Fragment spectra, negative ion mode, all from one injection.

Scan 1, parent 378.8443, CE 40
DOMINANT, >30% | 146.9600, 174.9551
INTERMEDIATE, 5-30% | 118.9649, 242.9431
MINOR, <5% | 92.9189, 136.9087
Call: Reads as inorganic or metal-containing ion. (p = 0.80) The spectrum may be mixed. RT 716 s.

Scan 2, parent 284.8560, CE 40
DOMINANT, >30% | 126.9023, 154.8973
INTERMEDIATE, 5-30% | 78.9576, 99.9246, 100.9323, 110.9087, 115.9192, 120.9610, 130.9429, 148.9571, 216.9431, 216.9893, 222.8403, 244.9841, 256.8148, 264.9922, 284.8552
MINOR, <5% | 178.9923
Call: Reads as inorganic or metal-containing ion. (p = 0.80) The spectrum may be mixed. RT 716 s.

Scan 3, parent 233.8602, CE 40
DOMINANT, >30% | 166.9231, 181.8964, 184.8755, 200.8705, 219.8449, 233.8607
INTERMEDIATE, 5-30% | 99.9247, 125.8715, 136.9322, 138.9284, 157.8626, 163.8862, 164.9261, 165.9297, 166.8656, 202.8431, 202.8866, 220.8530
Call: Reads as inorganic or metal-containing ion. (p = 0.80). RT 716 s.

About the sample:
Sample origin: Edwardsiella tarda
Mass spectrometer: Agilent 6470A
Time: 5 h
Strain: ATCC 15947
Treatment: control (no arginine)
Material: Bacterial cells
Medium: M9 minimal medium
Sample: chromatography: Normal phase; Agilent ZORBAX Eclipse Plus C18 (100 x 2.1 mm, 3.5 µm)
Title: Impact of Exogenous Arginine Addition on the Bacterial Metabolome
